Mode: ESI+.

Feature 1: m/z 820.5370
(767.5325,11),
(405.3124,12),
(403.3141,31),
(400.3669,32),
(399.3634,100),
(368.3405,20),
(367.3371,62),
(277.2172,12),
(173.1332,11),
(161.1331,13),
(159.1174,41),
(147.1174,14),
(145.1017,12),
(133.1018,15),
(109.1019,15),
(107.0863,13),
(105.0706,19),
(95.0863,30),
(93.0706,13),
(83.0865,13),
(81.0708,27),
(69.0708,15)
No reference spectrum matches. No confident formula. Small ions: 109.1019 C8H13+, 107.0863 C8H11+, 105.0706 C8H9+, 95.0863 C7H11+, 93.0706 C7H9+, 83.0865 C6H11+, 81.0708 C6H9+, 69.0708 C5H9+. Retention time: 936 s.

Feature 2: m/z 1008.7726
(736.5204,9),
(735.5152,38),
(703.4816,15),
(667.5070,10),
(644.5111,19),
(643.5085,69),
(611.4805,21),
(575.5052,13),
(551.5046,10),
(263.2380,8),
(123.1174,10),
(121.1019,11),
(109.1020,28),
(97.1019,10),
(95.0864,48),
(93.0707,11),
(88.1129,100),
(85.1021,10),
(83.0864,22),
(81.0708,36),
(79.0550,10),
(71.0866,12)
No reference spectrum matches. No confident formula. Small ions: 109.1020 C8H13+, 97.1019 C7H13+, 95.0864 C7H11+, 93.0707 C7H9+, 88.1129 C5H14N+, 85.1021 C6H13+, 83.0864 C6H11+, 81.0708 C6H9+, 79.0550 C6H7+, 71.0866 C5H11+. Retention time: 938 s.

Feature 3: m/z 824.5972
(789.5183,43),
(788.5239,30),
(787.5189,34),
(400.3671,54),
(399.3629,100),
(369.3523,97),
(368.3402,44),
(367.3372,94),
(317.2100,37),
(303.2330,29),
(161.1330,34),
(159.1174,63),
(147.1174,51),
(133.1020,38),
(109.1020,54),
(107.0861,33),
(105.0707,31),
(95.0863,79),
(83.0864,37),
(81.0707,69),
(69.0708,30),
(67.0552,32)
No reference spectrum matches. No confident formula. Small ions: 133.1020 C10H13+, 109.1020 C8H13+, 107.0861 C8H11+, 105.0707 C8H9+, 95.0863 C7H11+, 83.0864 C6H11+, 81.0707 C6H9+, 69.0708 C5H9+, 67.0552 C5H7+. Retention time: 937 s.

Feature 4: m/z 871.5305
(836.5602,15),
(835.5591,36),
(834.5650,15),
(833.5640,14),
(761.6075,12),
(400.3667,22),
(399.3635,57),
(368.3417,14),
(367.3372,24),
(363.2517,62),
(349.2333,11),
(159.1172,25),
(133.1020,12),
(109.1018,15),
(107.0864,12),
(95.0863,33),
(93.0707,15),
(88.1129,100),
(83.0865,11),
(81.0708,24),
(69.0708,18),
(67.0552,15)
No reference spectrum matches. No confident formula. Losses from the precursor: HCl to 835.5591. Small ions: 133.1020 C10H13+, 109.1018 C8H13+, 107.0864 C8H11+, 95.0863 C7H11+, 93.0707 C7H9+, 88.1129 C5H14N+, 83.0865 C6H11+, 81.0708 C6H9+, 69.0708 C5H9+, 67.0552 C5H7+. Retention time: 938 s.

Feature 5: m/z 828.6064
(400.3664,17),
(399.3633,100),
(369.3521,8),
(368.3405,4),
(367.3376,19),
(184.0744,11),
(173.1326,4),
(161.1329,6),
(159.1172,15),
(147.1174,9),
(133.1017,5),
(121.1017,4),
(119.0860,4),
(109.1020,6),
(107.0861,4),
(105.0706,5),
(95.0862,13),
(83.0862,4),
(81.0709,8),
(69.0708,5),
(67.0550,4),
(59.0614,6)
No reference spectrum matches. No confident formula. Small ions: 109.1020 C8H13+, 95.0862 C7H11+, 81.0709 C6H9+, 69.0708 C5H9+, 59.0614 C2H7N2+. Retention time: 932 s.

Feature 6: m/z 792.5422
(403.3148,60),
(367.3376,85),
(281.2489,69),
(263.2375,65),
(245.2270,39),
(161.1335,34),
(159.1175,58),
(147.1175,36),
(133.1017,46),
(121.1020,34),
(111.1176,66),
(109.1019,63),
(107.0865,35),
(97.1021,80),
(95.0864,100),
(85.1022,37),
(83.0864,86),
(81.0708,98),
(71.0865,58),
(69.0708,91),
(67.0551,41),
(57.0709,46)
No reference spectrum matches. No confident formula. Small ions: 161.1335 C12H17+, 121.1020 C9H13+, 111.1176 C8H15+, 109.1019 C8H13+, 107.0865 C8H11+, 97.1021 C7H13+, 95.0864 C7H11+, 85.1022 C6H13+, 83.0864 C6H11+, 81.0708 C6H9+, 71.0865 C5H11+, 69.0708 C5H9+, 67.0551 C5H7+, 57.0709 C4H9+. Retention time: 934 s.

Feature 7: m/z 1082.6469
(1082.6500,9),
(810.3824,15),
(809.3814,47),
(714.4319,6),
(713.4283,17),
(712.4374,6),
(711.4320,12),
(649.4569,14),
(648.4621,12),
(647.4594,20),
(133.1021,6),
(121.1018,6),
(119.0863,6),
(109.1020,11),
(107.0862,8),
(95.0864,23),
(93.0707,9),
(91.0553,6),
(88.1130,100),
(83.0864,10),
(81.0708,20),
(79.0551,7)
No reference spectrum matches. No confident formula. Small ions: 133.1021 C10H13+, 119.0863 C9H11+, 109.1020 C8H13+, 107.0862 C8H11+, 95.0864 C7H11+, 93.0707 C7H9+, 91.0553 C7H7+, 88.1130 C5H14N+, 83.0864 C6H11+, 81.0708 C6H9+, 79.0551 C6H7+. Retention time: 935 s.

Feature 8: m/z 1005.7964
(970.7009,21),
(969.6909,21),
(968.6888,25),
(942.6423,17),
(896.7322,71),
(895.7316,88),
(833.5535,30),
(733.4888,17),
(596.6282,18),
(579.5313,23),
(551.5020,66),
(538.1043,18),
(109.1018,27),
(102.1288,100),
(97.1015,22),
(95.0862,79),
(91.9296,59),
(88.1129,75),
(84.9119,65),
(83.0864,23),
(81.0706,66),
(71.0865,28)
Tentative composition C65H106NaO6+. This ion alone may not settle the call. Retention time: 937 s.

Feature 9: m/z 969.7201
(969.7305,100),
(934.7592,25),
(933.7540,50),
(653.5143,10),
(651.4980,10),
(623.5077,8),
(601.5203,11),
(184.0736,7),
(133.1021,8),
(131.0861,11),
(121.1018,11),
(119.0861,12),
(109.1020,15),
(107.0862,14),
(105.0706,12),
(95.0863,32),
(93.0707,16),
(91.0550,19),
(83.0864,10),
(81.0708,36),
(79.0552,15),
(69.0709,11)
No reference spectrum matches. No confident formula. Losses from the precursor: HCl to 933.7540. Small ions: 133.1021 C10H13+, 109.1020 C8H13+, 107.0862 C8H11+, 105.0706 C8H9+, 95.0863 C7H11+, 93.0707 C7H9+, 91.0550 C7H7+, 83.0864 C6H11+, 81.0708 C6H9+, 79.0552 C6H7+, 69.0709 C5H9+. Retention time: 935 s.

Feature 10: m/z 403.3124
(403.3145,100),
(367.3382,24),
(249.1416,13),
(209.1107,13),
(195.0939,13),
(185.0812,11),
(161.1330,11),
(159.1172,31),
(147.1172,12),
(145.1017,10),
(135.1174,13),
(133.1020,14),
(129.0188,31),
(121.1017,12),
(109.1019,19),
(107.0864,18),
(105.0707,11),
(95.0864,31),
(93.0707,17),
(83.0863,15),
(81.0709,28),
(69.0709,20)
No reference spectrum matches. No confident formula. Losses from the precursor: HCl to 367.3382. Small ions: 133.1020 C10H13+, 109.1019 C8H13+, 107.0864 C8H11+, 105.0707 C8H9+, 95.0864 C7H11+, 93.0707 C7H9+, 83.0863 C6H11+, 81.0709 C6H9+, 69.0709 C5H9+. Retention time: 933 s.

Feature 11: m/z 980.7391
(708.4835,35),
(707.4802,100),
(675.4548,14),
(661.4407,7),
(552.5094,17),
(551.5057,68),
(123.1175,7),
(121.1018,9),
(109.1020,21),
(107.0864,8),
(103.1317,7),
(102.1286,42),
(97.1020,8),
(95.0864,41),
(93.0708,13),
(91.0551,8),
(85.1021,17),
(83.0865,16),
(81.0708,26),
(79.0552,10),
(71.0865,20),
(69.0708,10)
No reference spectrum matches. No confident formula. Small ions: 109.1020 C8H13+, 107.0864 C8H11+, 102.1286 C6H16N+, 97.1020 C7H13+, 95.0864 C7H11+, 93.0708 C7H9+, 91.0551 C7H7+, 85.1021 C6H13+, 83.0865 C6H11+, 81.0708 C6H9+, 79.0552 C6H7+, 71.0865 C5H11+, 69.0708 C5H9+. Retention time: 938 s.

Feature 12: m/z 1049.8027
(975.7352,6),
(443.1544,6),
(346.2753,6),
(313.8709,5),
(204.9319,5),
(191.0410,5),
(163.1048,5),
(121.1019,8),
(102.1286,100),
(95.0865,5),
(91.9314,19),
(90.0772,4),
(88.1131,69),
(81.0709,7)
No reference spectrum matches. No confident formula. Small ions: 121.1019 C9H13+, 102.1286 C6H16N+, 95.0865 C7H11+, 88.1131 C5H14N+, 81.0709 C6H9+. Retention time: 935 s.

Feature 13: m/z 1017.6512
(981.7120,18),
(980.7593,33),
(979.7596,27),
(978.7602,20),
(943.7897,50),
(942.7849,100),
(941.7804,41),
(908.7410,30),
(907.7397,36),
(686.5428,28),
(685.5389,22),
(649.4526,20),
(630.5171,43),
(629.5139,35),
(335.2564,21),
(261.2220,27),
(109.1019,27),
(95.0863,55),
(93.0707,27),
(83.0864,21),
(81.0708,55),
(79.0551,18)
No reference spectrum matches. No confident formula. Small ions: 109.1019 C8H13+, 95.0863 C7H11+, 93.0707 C7H9+, 83.0864 C6H11+, 81.0708 C6H9+, 79.0551 C6H7+. Retention time: 932 s.

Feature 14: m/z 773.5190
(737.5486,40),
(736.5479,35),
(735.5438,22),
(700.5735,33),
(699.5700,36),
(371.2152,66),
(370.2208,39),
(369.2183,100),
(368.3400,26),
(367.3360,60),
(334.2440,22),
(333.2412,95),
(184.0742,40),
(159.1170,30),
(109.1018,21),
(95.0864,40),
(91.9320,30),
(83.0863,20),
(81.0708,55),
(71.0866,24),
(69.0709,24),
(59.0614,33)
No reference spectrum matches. No confident formula. Losses from the precursor: HCl to 737.5486. Small ions: 109.1018 C8H13+, 95.0864 C7H11+, 83.0863 C6H11+, 81.0708 C6H9+, 71.0866 C5H11+, 69.0709 C5H9+, 59.0614 C2H7N2+. Retention time: 933 s.

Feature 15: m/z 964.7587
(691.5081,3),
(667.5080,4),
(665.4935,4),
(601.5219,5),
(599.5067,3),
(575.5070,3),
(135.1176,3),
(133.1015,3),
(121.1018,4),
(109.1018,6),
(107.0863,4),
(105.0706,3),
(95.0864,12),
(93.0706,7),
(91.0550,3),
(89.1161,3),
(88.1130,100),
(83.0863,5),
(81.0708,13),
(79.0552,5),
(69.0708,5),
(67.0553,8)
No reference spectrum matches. No confident formula. Small ions: 109.1018 C8H13+, 95.0864 C7H11+, 93.0706 C7H9+, 88.1130 C5H14N+, 81.0708 C6H9+, 69.0708 C5H9+, 67.0553 C5H7+. Retention time: 939 s.

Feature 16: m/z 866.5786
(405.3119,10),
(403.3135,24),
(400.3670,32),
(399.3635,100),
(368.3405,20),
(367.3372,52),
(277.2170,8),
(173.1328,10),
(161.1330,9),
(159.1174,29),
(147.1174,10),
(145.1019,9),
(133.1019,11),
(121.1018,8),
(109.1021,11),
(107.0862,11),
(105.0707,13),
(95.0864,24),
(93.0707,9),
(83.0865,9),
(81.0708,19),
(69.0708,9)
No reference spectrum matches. No confident formula. Small ions: 109.1021 C8H13+, 107.0862 C8H11+, 105.0707 C8H9+, 95.0864 C7H11+, 93.0707 C7H9+, 83.0865 C6H11+, 81.0708 C6H9+, 69.0708 C5H9+. Retention time: 934 s.

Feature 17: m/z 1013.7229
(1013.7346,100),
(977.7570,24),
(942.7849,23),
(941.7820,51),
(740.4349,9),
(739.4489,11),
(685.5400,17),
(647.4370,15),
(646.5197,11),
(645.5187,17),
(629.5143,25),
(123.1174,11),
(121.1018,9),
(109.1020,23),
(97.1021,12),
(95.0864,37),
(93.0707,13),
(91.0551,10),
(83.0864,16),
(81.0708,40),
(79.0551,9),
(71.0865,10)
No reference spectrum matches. No confident formula. Losses from the precursor: HCl to 977.7570. Small ions: 109.1020 C8H13+, 97.1021 C7H13+, 95.0864 C7H11+, 93.0707 C7H9+, 91.0551 C7H7+, 83.0864 C6H11+, 81.0708 C6H9+, 79.0551 C6H7+, 71.0865 C5H11+. Retention time: 934 s.

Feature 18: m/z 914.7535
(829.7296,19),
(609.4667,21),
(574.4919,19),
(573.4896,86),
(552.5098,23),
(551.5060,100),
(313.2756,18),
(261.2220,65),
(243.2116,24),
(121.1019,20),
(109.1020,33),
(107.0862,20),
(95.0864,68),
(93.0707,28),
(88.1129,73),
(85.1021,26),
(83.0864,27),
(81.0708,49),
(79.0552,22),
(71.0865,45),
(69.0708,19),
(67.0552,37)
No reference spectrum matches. No confident formula. Small ions: 121.1019 C9H13+, 109.1020 C8H13+, 107.0862 C8H11+, 95.0864 C7H11+, 93.0707 C7H9+, 88.1129 C5H14N+, 85.1021 C6H13+, 83.0864 C6H11+, 81.0708 C6H9+, 79.0552 C6H7+, 71.0865 C5H11+, 69.0708 C5H9+, 67.0552 C5H7+. Retention time: 939 s.

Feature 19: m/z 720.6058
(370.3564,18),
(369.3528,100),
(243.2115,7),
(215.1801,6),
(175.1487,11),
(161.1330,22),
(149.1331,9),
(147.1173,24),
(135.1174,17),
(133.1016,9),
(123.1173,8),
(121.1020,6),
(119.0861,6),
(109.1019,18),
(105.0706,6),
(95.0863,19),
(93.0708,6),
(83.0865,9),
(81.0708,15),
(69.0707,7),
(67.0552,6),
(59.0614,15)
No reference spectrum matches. No confident formula. Small ions: 121.1020 C9H13+, 109.1019 C8H13+, 105.0706 C8H9+, 95.0863 C7H11+, 93.0708 C7H9+, 83.0865 C6H11+, 81.0708 C6H9+, 69.0707 C5H9+, 67.0552 C5H7+, 59.0614 C2H7N2+. Retention time: 933 s.

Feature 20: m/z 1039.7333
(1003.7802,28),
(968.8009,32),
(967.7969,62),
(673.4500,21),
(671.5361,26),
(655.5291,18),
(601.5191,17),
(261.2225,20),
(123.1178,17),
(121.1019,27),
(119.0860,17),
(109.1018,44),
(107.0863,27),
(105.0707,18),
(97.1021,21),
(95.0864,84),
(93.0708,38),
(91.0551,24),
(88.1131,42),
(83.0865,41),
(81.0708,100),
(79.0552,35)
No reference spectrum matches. No confident formula. Small ions: 123.1178 C9H15+, 121.1019 C9H13+, 109.1018 C8H13+, 107.0863 C8H11+, 105.0707 C8H9+, 97.1021 C7H13+, 95.0864 C7H11+, 93.0708 C7H9+, 91.0551 C7H7+, 88.1131 C5H14N+, 83.0865 C6H11+, 81.0708 C6H9+, 79.0552 C6H7+. Retention time: 933 s.

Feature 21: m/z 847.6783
(847.6823,100) [C53H92NaO6+ precursor],
(403.3155,6),
(399.3644,8),
(367.3382,10),
(159.1172,5) [C12H15+],
(121.1018,6) [C9H13+],
(109.1020,9) [C8H13+],
(107.0863,6) [C8H11+],
(105.0707,6) [C8H9+],
(102.1287,11),
(95.0865,17) [C7H11+],
(93.0710,11) [C7H9+],
(91.9317,10),
(88.1129,11),
(85.1021,6) [C6H13+],
(83.0865,5) [C6H11+],
(81.0708,20) [C6H9+],
(79.0552,8) [C6H7+],
(71.0864,6) [C5H11+],
(69.0706,12) [C5H9+],
(67.0552,14) [C5H7+],
(59.0614,22)
Tentative composition C53H92NaO6+. Retention time: 937 s.

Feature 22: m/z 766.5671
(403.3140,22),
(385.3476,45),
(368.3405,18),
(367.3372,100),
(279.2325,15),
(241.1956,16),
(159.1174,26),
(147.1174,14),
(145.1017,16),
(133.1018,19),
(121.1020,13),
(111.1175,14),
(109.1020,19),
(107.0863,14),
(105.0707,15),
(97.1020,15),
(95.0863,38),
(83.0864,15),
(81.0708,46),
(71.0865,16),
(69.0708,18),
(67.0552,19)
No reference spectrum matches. No confident formula. Small ions: 121.1020 C9H13+, 111.1175 C8H15+, 109.1020 C8H13+, 107.0863 C8H11+, 105.0707 C8H9+, 97.1020 C7H13+, 95.0863 C7H11+, 83.0864 C6H11+, 81.0708 C6H9+, 71.0865 C5H11+, 69.0708 C5H9+, 67.0552 C5H7+. Retention time: 934 s.

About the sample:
Organism: Homo sapiens
Mass spectrometer: Q-Exactive
Preparation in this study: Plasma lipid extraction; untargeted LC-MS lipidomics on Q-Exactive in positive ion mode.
Clinical group: normal control
Method: positive mode LC-MS, Q-Exactive
Material: plasma
Study: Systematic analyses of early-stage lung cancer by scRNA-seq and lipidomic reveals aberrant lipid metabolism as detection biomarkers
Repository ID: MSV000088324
